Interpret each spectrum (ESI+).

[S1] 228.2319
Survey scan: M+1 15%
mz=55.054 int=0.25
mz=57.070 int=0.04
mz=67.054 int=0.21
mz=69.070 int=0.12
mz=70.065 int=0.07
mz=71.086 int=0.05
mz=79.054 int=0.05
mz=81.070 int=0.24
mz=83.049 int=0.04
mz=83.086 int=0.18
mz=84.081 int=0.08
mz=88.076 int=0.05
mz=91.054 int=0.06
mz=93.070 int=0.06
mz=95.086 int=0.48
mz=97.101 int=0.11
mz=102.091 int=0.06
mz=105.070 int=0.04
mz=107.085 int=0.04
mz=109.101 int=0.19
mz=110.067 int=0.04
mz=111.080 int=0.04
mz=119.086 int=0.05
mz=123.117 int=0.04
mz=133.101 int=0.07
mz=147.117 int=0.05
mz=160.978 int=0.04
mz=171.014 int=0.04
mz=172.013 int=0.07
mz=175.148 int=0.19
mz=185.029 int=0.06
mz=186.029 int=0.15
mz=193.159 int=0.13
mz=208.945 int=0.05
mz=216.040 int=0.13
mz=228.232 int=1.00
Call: Ion C14H30NO+, likely [M+H]+ of C14H29NO; structure open. RT 9.7 min. Collision energy 40.

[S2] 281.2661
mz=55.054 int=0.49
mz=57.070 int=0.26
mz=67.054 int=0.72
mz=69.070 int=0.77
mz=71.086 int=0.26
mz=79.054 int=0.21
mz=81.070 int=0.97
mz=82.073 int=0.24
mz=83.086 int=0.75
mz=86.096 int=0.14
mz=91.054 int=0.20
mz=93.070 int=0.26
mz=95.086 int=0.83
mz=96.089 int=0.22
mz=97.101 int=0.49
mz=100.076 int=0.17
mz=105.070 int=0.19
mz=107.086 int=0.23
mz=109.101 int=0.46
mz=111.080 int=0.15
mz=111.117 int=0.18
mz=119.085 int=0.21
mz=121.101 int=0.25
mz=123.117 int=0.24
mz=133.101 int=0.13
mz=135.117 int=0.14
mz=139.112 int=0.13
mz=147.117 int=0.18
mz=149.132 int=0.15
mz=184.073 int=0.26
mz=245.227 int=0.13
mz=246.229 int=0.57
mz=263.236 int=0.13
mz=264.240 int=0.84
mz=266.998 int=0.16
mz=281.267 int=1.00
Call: Losses from the precursor: NH3 to 264.240, H2O + NH3 to 246.229. A weak lead: FA 18:2 amide, C18H33NO, [M+H]+. What was isolated is the M+1 isotope of that ion. The spectrum may be mixed. RT 9.7 min. Collision energy 40.

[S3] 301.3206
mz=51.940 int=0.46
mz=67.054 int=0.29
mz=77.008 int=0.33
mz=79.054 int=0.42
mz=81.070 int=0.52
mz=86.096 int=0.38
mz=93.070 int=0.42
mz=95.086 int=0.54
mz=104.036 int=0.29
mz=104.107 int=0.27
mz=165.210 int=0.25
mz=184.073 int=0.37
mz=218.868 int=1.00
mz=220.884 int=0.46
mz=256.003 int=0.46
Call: By mass alone: 95.086 C7H11+, 93.070 C7H9+, 81.070 C6H9+. Formula: undetermined. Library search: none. The spectrum may be mixed. RT 9.7 min. Collision energy 40.

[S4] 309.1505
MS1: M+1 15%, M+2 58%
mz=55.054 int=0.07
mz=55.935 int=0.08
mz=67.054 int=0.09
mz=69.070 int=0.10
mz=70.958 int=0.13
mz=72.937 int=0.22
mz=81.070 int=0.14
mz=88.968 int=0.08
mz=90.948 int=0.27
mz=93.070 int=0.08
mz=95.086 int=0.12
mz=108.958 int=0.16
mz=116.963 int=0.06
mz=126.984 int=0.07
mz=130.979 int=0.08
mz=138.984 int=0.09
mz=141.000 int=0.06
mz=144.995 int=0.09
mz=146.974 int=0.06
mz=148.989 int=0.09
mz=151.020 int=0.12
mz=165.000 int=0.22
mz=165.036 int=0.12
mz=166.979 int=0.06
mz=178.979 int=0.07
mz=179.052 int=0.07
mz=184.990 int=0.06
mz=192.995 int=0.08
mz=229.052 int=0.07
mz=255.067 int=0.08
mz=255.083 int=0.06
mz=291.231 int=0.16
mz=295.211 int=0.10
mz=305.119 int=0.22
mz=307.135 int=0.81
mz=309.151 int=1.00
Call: By mass alone: 95.086 C7H11+, 81.070 C6H9+, 69.070 C5H9+. Formula: undetermined. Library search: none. RT 9.7 min. Collision energy 40.

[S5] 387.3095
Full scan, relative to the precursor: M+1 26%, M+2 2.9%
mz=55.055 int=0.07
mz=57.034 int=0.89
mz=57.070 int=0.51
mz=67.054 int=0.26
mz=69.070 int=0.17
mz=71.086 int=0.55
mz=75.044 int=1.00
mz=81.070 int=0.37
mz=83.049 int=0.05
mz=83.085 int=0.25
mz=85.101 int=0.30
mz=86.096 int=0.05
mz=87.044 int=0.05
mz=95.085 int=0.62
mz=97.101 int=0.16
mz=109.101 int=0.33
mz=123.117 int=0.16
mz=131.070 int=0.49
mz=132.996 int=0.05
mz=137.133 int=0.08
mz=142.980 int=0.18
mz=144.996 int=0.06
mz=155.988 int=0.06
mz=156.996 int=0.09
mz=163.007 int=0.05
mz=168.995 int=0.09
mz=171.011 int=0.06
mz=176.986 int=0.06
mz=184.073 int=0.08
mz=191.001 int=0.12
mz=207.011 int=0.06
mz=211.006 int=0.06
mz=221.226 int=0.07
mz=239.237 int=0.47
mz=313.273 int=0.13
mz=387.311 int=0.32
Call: Ion C22H43O5+, likely [M+H]+ of C22H42O5; structure open. RT 9.7 min. Collision energy 40.

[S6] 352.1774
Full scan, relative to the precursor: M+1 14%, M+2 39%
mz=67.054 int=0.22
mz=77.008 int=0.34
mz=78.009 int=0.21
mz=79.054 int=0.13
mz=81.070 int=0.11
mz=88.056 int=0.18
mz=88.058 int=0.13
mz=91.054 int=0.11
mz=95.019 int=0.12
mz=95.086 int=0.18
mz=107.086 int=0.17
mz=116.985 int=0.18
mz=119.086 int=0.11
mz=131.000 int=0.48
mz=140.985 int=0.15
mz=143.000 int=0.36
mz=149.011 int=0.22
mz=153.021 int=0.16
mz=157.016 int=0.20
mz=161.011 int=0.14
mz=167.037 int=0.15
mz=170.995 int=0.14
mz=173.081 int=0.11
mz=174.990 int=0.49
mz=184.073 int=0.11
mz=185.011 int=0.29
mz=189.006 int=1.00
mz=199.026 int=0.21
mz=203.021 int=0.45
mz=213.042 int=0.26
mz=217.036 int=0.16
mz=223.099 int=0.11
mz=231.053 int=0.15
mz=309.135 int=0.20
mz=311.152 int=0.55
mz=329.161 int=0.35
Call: By mass alone: 107.086 C8H11+, 95.086 C7H11+, 67.054 C5H7+. Formula: undetermined. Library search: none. RT 9.7 min. Collision energy 40.

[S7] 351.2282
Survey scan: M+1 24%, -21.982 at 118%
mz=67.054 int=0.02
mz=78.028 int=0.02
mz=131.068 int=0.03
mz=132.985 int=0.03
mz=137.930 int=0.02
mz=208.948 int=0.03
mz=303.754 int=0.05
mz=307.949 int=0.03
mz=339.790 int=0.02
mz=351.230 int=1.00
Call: Best ion formula, uncertain: C22H32NaO2+. This ion alone may not settle the call. RT 9.7 min. Collision energy 40.

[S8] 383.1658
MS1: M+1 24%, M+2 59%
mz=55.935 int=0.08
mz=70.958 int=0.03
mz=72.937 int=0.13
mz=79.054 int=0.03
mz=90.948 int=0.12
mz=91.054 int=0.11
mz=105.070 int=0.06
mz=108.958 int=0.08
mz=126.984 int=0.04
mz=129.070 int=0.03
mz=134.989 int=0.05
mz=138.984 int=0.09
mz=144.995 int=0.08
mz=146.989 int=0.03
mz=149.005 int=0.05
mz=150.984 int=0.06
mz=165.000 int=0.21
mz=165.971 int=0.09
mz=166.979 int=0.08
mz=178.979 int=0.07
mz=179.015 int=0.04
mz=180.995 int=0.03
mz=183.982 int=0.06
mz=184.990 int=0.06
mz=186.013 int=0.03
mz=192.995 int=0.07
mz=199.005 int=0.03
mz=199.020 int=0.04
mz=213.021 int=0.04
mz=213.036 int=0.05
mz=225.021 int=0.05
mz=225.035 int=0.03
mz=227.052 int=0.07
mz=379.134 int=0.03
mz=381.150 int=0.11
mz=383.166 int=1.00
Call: By mass alone: 129.070 C10H9+, 105.070 C8H9+, 91.054 C7H7+. Formula: undetermined. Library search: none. RT 9.7 min. Collision energy 40.

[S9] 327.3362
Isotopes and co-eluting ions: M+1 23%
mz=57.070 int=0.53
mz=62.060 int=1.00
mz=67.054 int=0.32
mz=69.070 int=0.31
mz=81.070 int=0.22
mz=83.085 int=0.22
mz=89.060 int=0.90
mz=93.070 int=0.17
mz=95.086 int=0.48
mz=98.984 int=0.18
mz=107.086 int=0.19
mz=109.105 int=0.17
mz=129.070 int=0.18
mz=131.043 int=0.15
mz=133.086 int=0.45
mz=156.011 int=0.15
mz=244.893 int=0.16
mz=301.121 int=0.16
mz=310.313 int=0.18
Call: By mass alone: 89.060 C4H9O2+, 62.060 C2H8NO+, 57.070 C4H9+. Formula: undetermined. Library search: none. RT 9.8 min. Collision energy 40.

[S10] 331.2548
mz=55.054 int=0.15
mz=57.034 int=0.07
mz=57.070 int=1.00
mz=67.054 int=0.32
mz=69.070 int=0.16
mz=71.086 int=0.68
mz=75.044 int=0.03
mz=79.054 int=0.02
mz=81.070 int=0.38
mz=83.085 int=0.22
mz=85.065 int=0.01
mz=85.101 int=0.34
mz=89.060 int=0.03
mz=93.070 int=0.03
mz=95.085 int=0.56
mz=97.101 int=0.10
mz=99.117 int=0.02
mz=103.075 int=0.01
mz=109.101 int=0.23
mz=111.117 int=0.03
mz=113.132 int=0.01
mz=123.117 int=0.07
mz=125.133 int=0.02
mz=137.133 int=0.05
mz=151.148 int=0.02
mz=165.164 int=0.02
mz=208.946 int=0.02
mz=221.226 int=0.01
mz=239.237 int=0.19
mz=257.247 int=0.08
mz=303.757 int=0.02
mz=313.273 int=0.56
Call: By mass alone: 95.085 C7H11+, 71.086 C5H11+, 57.070 C4H9+. Formula: undetermined. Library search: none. The spectrum may be mixed. RT 9.8 min. Collision energy 40.

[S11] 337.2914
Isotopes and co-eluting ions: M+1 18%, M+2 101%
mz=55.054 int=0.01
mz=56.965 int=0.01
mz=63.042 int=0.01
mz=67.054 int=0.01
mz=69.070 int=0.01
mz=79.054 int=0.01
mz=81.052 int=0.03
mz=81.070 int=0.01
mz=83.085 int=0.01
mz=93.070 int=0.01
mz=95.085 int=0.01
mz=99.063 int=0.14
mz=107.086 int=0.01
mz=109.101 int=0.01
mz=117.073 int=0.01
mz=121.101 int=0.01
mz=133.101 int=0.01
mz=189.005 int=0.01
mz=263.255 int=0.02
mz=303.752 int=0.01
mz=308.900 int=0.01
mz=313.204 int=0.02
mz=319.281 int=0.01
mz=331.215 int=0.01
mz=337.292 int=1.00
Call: By mass alone: 95.085 C7H11+, 81.070 C6H9+, 67.054 C5H7+. Formula: undetermined. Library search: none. RT 9.8 min. Collision energy 40.

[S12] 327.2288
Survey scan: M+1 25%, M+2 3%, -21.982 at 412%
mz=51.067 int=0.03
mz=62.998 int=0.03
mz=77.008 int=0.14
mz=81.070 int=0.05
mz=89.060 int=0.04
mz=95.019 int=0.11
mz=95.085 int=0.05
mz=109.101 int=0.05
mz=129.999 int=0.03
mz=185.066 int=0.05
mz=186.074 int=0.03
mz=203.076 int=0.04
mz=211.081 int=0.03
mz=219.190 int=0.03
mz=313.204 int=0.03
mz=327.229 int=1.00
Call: Composition C20H32NaO2+; not identified further. This ion alone may not settle the call. RT 9.8 min. Collision energy 40.

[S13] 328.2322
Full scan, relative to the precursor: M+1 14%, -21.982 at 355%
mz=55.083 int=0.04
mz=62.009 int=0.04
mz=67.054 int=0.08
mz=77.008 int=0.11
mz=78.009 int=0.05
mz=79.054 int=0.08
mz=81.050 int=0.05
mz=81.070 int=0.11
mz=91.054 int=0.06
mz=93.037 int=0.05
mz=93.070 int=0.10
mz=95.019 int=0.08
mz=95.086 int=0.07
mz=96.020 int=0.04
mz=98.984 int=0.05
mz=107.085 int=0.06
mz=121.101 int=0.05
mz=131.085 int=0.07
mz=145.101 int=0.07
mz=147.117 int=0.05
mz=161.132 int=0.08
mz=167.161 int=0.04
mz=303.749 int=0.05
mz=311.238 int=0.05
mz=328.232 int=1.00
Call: Best ion formula, uncertain: C14H34NO7+. This spectrum alone may not be enough to confirm it. RT 9.8 min. Collision energy 40.
Chance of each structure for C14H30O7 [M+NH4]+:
- 0.12 CCOCCOCCOCCOCCOCCOCCO
- 0.04 CCC(O)COCCOCCOCCOCCOCCO
- 0.84 not listed

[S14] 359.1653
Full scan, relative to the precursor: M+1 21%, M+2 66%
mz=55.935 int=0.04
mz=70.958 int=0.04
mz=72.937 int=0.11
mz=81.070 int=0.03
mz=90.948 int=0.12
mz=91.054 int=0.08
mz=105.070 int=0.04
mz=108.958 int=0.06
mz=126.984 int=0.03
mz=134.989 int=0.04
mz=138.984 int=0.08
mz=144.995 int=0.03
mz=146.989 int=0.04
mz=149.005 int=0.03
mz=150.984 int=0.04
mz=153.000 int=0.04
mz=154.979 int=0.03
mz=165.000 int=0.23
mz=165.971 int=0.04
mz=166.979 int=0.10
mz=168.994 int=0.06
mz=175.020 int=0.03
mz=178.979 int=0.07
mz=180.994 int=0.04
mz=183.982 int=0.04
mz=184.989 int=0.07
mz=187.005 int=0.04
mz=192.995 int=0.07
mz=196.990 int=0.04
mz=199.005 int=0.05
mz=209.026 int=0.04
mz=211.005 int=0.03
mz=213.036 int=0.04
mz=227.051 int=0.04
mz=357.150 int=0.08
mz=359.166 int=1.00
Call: By mass alone: 105.070 C8H9+, 91.054 C7H7+, 81.070 C6H9+. Formula: undetermined. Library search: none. RT 9.8 min. Collision energy 40.

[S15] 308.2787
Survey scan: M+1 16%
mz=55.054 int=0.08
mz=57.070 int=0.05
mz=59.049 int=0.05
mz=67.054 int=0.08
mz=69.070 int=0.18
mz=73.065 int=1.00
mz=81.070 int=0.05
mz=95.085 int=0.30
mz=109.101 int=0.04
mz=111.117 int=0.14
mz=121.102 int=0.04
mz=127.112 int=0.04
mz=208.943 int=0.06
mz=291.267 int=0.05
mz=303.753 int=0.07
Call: By mass alone: 95.085 C7H11+, 73.065 C4H9O+, 69.070 C5H9+. Formula: undetermined. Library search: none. RT 9.8 min. Collision energy 40.

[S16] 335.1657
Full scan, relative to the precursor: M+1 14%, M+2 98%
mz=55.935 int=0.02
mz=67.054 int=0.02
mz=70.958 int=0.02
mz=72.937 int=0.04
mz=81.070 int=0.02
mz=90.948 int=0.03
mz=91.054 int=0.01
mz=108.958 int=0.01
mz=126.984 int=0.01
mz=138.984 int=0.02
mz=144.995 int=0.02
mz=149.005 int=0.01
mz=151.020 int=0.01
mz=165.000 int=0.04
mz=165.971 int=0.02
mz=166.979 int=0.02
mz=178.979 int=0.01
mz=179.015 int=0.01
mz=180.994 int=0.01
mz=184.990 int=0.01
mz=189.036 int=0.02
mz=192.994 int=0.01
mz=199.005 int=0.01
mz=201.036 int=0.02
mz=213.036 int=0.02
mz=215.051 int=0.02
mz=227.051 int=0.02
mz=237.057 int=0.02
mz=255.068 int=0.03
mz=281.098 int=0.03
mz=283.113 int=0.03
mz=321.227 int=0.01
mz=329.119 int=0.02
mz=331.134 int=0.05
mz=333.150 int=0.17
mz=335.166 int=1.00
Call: By mass alone: 91.054 C7H7+, 81.070 C6H9+, 67.054 C5H7+. Formula: undetermined. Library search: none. RT 9.8 min. Collision energy 40.

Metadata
Sample origin: Homo sapiens
Acquired on: Thermo Q Exactive HF-X Orbitrap
Material: monocytes (cultured cells)
Method: reversed phase C18, positive mode
Treatment: beta-glucan
Sample metadata: chromatography: Reversed phase; ACQUITY UPLC BEH C18 (100 x 2.1mm,1.7um); sample source: Cultured cells
Project: Lactate activates trained immunity by fueling the tricarboxylic acid cycle and regulating histone lactylation
Accession: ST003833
